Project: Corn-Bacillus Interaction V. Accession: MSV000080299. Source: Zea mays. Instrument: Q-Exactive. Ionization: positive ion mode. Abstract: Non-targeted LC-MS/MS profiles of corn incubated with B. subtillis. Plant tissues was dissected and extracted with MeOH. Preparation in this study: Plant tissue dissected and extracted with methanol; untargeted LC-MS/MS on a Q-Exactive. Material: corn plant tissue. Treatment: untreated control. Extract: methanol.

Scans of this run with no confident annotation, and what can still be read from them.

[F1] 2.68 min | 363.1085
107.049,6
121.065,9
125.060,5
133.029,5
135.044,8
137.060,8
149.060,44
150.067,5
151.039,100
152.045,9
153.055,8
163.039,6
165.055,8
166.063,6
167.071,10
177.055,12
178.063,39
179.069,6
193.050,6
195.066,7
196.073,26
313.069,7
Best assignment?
Ion C18H19O8+, likely [M+H]+ of C18H18O8; structure open. Estimated probability 0.88.
Fragment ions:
  m/z 107.049 C7H7O+
  m/z 121.065 C8H9O+
  m/z 125.060 C7H9O2+
  m/z 133.029 C8H5O2+
  m/z 135.044 C8H7O2+
  m/z 137.060 C8H9O2+
  m/z 149.060 C9H9O2+
  m/z 151.039 C8H7O3+
  m/z 153.055 C8H9O3+
  m/z 163.039 C9H7O3+
  m/z 165.055 C9H9O3+
  m/z 167.071 C9H11O3+
  m/z 177.055 C10H9O3+
  m/z 178.063 C10H10O3+•
  m/z 193.050 C10H9O4+
  m/z 195.066 C10H11O4+
  m/z 196.073 C10H12O4+•
  m/z 313.069 C17H13O6+ (loss of CH6O2)
Possible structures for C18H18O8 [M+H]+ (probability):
  COc1cc(C(=O)C(CO)Oc2ccc(C(=O)O)cc2OC)ccc1O (in silico): 18%
  other: 82%

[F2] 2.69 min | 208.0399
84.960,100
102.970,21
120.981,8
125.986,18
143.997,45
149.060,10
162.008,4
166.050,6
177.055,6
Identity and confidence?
Likely calcium adduct ion: CaC7H10N3O2+. Estimated probability 0.80.

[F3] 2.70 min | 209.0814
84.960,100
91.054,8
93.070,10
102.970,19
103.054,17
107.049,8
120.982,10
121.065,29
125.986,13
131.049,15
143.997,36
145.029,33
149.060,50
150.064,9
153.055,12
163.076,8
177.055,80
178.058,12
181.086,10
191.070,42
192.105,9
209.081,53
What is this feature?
Composition C11H13O4+; not identified further. Estimated probability 1.00.
Fragment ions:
  m/z 91.054 C7H7+
  m/z 93.070 C7H9+
  m/z 103.054 C8H7+
  m/z 107.049 C7H7O+
  m/z 121.065 C8H9O+ (loss of C3H4O3)
  m/z 131.049 C9H7O+ (loss of C2H6O3)
  m/z 145.029 C9H5O2+ (loss of C2H8O2)
  m/z 149.060 C9H9O2+ (loss of C2H4O2)
  m/z 153.055 C8H9O3+ (loss of C3H4O)
  m/z 163.076 C10H11O2+ (loss of CH2O2)
  m/z 177.055 C10H9O3+ (loss of CH4O)
  m/z 181.086 C10H13O3+ (loss of CO)
  m/z 191.070 C11H11O3+ (loss of H2O)
  m/z 209.081 C11H13O4+ (precursor)

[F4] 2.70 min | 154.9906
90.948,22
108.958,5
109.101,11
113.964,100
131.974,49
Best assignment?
Likely inorganic or metal-containing ion. Estimated probability 0.80.

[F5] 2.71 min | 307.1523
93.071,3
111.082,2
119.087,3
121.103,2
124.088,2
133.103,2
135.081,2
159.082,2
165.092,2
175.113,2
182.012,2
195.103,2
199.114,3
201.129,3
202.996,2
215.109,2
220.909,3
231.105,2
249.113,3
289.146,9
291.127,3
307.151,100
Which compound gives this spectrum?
Tentative composition C15H24NaO5+. A better scan would help confirm this.

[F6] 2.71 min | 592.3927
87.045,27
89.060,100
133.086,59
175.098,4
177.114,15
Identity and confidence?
Ion C26H58NO13+, likely [M+NH4]+ of C26H54O13; structure open. Estimated probability 0.76.
Fragment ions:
  m/z 87.045 C4H7O2+
  m/z 89.060 C4H9O2+
  m/z 133.086 C6H13O3+
  m/z 177.114 C11H15NO+•
Possible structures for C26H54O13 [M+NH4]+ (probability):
  CCOCCOCCOCCOCCOCCOCCOCCOCCOCCOCCOCCOCCO: 43%
  OCCOCCOCCOCCOCCOCCCCOCCOCCOCCOCCOCCOCCO: 5%
  other: 52%

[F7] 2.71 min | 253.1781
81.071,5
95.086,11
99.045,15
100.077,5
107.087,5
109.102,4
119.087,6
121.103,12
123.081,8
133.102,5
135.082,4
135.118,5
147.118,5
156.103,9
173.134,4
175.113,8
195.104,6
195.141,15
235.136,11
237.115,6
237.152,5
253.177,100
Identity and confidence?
Unassigned.

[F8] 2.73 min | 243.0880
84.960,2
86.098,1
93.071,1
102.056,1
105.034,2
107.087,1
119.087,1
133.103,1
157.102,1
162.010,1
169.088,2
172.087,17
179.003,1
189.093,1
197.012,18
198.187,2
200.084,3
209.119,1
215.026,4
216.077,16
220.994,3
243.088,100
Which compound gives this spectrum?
Likely lumichrome, Cc1cc2nc3[nH]c(=O)[nH]c(=O)c3nc2cc1C (C12H10N4O2, [M+H]+). Estimated probability 0.89.
Fragment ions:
  m/z 105.034 C7H5O+
  m/z 119.087 C9H11+
  m/z 172.087 C10H10N3+ (loss of C2HNO2)
  m/z 216.077 C11H10N3O2+ (loss of HCN)
  m/z 243.088 C12H11N4O2+ (precursor)
Possible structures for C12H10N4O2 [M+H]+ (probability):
  lumichrome, Cc1cc2nc3[nH]c(=O)[nH]c(=O)c3nc2cc1C: 89%
  other: 11%

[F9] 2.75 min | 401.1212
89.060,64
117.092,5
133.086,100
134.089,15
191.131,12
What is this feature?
Ion C19H22NaO8+, likely [M+Na]+ of C19H22O8; structure open. A better scan would help confirm this. Estimated probability 0.89.
Fragment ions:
  m/z 89.060 C4H9O2+
  m/z 117.092 C6H13O2+
  m/z 133.086 C6H13O3+
Possible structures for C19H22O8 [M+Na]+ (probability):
  COc1cc(CO)cc(OC)c1OC(CO)C(O)c1ccc2c(c1)OCO2 (in silico): 6%
  COc1cc(C(=O)C(CO)Oc2c(OC)cc(CO)cc2OC)ccc1O (in silico): 5%
  other: 89%

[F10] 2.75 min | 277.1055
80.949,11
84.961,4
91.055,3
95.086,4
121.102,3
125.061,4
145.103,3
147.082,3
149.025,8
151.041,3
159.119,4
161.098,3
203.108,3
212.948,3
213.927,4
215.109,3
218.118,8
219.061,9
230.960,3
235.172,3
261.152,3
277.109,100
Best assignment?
Low-mass fragments fit 125.061 C7H9O2+, 121.102 C9H13+, 95.086 C7H11+, 91.055 C7H7+.

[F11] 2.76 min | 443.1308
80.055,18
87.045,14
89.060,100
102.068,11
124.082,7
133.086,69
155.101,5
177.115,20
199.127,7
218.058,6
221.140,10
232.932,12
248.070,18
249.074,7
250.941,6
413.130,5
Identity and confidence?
Low-mass fragments fit 89.060 C4H9O2+, 87.045 C4H7O2+. Ranked ion formulas (unconfirmed): C19H27N2O6S2+, score 0.09.

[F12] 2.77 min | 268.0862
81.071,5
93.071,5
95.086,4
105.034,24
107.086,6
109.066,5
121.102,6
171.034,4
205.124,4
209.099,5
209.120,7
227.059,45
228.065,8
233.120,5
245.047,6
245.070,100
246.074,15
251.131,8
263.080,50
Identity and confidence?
Likely metal adduct ion. Estimated probability 0.55.

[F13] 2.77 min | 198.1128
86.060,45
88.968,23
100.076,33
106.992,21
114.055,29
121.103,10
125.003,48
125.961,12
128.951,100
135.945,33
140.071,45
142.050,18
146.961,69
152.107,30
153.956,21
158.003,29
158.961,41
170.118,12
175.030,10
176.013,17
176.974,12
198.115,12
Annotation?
Tentative composition C10H16NO3+. The call may need more than this one scan. Some main peaks are unassigned, so the spectrum may be mixed.

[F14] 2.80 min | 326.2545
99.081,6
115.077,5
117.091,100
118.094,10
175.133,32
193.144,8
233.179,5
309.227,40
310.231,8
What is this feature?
Tentatively PPG (5), CC(O)COC(C)COC(C)COC(C)COC(C)CO or a related isomer (C15H32O6, [M+NH4]+). Class: Organooxygen compounds. Estimated probability 0.56.
Fragment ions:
  m/z 99.081 C6H11O+
  m/z 115.077 C6H11O2+
  m/z 117.091 C6H13O2+
  m/z 175.133 C9H19O3+
  m/z 193.144 C9H21O4+
  m/z 309.227 C15H33O6+ (loss of NH3)
Possible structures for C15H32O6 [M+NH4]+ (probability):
  PPG (5), CC(O)COC(C)COC(C)COC(C)COC(C)CO: 33%
  OCCCOCCCOCCCOCCCOCCCO: 22%
  CC(O)COCC(C)OCC(C)OCC(C)OCC(C)O (in silico): 6%
  CC(O)COC(C)COCC(C)OCC(C)OCC(C)O: 4%
  CC(O)COCC(C)OC(C)COCC(C)OC(C)CO: 3%
  other: 32%

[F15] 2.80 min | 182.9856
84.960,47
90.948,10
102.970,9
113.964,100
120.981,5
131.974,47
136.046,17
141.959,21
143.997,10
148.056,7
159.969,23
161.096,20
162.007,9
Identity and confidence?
Likely inorganic or metal-containing ion. Estimated probability 0.80.

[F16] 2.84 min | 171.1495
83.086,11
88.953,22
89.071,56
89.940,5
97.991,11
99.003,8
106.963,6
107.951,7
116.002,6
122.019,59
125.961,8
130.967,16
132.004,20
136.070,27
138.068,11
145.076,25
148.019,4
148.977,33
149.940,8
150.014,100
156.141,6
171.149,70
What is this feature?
Tentative composition C9H19N2O+. The call may need more than this one scan. Some main peaks are unassigned, so the spectrum may be mixed.

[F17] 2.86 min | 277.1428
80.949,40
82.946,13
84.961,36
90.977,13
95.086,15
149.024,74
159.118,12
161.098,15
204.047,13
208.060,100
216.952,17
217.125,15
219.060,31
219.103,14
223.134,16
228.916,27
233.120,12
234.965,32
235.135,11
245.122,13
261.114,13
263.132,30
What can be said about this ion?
Low-mass fragments fit 95.086 C7H11+.

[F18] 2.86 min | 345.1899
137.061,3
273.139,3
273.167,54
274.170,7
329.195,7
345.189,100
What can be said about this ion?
Ion C15H30NaO7+, likely [M+Na]+ of C15H30O7; structure open. Estimated probability 0.89.
Fragment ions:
  m/z 273.167 C12H26NaO5+ (loss of C3H4O2)
  m/z 345.189 C15H30NaO7+ (precursor)
Possible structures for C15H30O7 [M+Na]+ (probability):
  CCCCOCCOCCOCCOCCOCCC(=O)O: 48%
  CC(O)COC(C)COC(C)COC(C)COCCC(=O)O: 8%
  other: 44%

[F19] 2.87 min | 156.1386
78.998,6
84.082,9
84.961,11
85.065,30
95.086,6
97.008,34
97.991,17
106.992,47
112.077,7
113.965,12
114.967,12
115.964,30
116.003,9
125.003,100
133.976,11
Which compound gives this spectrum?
Tentative composition C9H18NO+. May be an in-source fragment. Some main peaks are unassigned, so the spectrum may be mixed.

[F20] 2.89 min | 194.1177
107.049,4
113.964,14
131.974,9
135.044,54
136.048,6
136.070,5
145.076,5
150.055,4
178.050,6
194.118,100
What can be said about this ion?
Tentative composition C11H16NO2+. Estimated probability 0.79.
Fragment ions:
  m/z 107.049 C7H7O+ (loss of C4H9NO)
  m/z 135.044 C8H7O2+ (loss of C3H9N)
  m/z 150.055 C8H8NO2+ (loss of C3H8)
  m/z 194.118 C11H16NO2+ (precursor)

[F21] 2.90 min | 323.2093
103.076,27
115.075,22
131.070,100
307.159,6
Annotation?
Tentative composition C15H31O7+. Another ion of the same compound would help confirm this. Estimated probability 0.64.
Fragment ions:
  m/z 103.076 C5H11O2+
  m/z 115.075 C6H11O2+
  m/z 131.070 C6H11O3+

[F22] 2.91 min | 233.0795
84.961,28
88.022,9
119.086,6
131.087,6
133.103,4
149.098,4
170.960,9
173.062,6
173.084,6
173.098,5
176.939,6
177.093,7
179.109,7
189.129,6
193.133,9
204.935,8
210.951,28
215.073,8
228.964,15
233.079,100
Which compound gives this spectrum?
Likely inorganic or metal-containing ion. A better scan would help confirm this. Estimated probability 0.78.
